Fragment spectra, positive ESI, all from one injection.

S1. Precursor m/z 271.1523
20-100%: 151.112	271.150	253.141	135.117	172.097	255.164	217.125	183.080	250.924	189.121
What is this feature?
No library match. Ranked ion formulas (unconfirmed): C14H23O5+ (49% of fragment height). If right, neutral C14H22O5, [M+H]+. If C14H23O5+: fragment formulas: 253.141 C14H21O4+, 183.080 C13H11O+, 151.112 C10H15O+, 135.117 C10H15+. Mass differences fit H2O to 253.141. Retention time: 3.7 min.

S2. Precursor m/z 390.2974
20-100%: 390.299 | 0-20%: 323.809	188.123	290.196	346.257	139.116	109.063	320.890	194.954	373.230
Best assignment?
Tentative composition C22H41NNaO3+. This ion alone may not settle the call. Retention time: 6.6 min.

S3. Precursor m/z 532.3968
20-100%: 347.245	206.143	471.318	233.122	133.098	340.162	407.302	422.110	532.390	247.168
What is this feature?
Tentative composition C32H54NO5+. A better scan would help confirm this. Much of the strong signal is not assigned to this ion. Retention time: 8.2 min.

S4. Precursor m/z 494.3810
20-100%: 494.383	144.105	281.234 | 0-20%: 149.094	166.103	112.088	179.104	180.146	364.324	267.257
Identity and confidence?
Tentative composition C27H53NNaO5+. This ion alone may not settle the call. Retention time: 8.5 min.

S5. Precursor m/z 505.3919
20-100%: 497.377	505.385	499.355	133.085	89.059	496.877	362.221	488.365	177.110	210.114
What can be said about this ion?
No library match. Formula: undetermined. Mass differences fit NH3 to 488.365. Fragments with one fitting formula: 89.059 C4H9O2+. Commonly read as 89.059 (polyethylene glycol unit), though other structures fit. Retention time: 8.6 min.

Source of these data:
Organism: Homo sapiens
MS platform: maXis
Material: skin swab, Face
Time: week 5.5
Method: C18 positive ESI, maXis Q-TOF
Clinical group: healthy
Treatment: common beauty products applied
Project: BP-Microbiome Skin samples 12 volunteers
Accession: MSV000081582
